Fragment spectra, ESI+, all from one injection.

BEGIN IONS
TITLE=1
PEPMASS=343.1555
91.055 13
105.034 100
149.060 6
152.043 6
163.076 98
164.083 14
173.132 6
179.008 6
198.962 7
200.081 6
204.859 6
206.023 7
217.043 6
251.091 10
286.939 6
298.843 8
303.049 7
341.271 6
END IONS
[M+H]+ of C20H22O5; probably Di(propylene glycol) dibenzoate, CC(COCC(C)OC(=O)c1ccccc1)OC(=O)c1ccccc1 or a near isomer. Class: Benzene and substituted derivatives. RT = 2.4 min.
Chance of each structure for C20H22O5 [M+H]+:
- Di(propylene glycol) dibenzoate, CC(COCC(C)OC(=O)c1ccccc1)OC(=O)c1ccccc1, p=0.44
- 2-(2-benzoyloxypropoxy)propyl benzoate, CC(COC(=O)c1ccccc1)OCC(C)OC(=O)c1ccccc1, p=0.11
- 3-(3-benzoyloxypropoxy)propyl benzoate, O=C(OCCCOCCCOC(=O)c1ccccc1)c1ccccc1, p=0.10
- 2-(1-benzoyloxypropan-2-yloxy)propyl benzoate, CC(COC(=O)c1ccccc1)OC(C)COC(=O)c1ccccc1, p=0.09
- none of these, p=0.26

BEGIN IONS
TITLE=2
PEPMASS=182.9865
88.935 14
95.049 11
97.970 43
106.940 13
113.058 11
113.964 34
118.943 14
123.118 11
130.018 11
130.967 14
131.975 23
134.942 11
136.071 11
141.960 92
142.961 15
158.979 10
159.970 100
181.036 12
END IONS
Likely inorganic or metal-containing ion. This scan alone may not settle the call. RT = 2.4 min

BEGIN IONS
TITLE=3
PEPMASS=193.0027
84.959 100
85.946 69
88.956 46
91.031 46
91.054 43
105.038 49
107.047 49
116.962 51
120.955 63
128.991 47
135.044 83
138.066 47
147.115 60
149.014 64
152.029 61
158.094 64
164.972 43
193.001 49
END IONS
Assigned ions: 164.972 C6H3ClNaO2+, 135.044 C8H7O2+, 91.054 C7H7+. Best ion formula, uncertain: C8H7ClNaO2+. Much of the strong signal is not assigned to this ion. RT = 2.4 min

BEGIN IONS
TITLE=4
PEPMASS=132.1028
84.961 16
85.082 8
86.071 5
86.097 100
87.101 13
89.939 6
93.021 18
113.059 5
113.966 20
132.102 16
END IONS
C6H14NO2+; most likely C6H13NO2 as [M+H]+. No structure assigned. Class: Carboxylic acids and derivatives. This scan alone may not settle the call. RT = 2.5 min.
Chance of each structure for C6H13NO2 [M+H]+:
- Leucine, CC(C)CC(N)C(=O)O, p=0.44
- Isoleucine, CCC(C)C(N)C(=O)O, p=0.06
- none of these, p=0.50

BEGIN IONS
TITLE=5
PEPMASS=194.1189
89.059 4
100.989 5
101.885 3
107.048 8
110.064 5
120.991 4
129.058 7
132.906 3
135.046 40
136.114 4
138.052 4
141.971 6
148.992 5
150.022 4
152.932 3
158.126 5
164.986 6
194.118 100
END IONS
Composition C11H16NO2+; not identified further. This scan alone may not settle the call. RT = 2.5 min

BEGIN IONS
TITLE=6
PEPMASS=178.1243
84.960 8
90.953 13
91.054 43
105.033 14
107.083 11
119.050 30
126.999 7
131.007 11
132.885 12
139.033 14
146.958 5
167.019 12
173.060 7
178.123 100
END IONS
Best ion formula, uncertain: C11H16NO+. This scan alone may not settle the call. RT = 2.5 min

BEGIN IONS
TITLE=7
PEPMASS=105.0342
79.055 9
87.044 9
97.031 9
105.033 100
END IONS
Best ion formula, uncertain: C7H5O+. Possibly formed in the source. RT = 2.6 min

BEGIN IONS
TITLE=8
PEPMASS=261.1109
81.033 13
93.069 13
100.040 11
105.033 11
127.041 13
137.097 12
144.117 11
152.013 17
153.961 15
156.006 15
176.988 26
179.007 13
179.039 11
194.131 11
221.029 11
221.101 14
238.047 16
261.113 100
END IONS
Small ions: 137.097 C9H13O+, 100.040 C4H6NO2+. RT = 2.6 min

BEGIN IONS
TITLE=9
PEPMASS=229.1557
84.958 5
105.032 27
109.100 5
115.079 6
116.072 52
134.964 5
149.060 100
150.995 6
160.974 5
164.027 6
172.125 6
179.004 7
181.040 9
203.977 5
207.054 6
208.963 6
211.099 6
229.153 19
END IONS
Composition C11H21N2O3+; not identified further. This scan alone may not settle the call. Much of the strong signal is not assigned to this ion. RT = 2.6 min

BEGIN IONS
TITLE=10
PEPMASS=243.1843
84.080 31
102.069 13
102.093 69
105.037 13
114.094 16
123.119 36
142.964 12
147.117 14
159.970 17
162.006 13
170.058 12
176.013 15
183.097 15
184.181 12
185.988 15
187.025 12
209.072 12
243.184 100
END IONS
Small ions: 147.117 C11H15+, 102.093 C5H12NO+, 84.080 C5H10N+. Often a marker: 84.080 (lysine or pipecolate immonium); isomers are possible. RT = 2.6 min

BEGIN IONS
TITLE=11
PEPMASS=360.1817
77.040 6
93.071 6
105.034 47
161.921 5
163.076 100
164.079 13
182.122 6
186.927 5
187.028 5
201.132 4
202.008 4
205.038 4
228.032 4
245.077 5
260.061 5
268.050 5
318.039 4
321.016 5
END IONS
Composition C20H26NO5+; not identified further. This scan alone may not settle the call. RT = 2.6 min

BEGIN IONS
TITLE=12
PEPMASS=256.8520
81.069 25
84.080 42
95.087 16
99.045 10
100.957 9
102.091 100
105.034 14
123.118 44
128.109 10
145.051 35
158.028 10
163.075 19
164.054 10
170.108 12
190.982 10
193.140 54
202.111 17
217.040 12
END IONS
Not annotated. RT = 2.7 min

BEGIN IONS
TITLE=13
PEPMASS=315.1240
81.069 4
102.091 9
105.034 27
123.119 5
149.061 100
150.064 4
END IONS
[M+H]+ of C18H18O5, probably Diethylene glycol dibenzoate, O=C(OCCOCCOC(=O)c1ccccc1)c1ccccc1. RT = 2.7 min.
Chance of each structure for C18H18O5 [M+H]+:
- Diethylene glycol dibenzoate, O=C(OCCOCCOC(=O)c1ccccc1)c1ccccc1, p=0.82
- none of these, p=0.18

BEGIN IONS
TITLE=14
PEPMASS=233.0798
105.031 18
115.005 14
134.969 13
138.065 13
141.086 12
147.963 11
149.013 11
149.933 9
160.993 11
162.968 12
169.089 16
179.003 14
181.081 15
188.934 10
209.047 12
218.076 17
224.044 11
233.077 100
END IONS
Best ion formula, uncertain: C11H14NaO4+. This scan alone may not settle the call. RT = 2.7 min

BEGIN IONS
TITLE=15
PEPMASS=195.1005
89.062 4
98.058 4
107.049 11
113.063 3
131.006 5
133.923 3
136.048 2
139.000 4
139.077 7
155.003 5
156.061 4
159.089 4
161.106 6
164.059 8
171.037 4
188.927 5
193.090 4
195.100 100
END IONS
Best ion formula, uncertain: C9H16NaO3+. This scan alone may not settle the call. RT = 2.8 min

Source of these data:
MS platform: maXis
Study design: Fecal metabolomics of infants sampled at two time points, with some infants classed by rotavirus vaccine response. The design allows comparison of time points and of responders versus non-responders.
Run type: blank
Title: CMI - UVA Fecal Metabolomics 10.11.2018
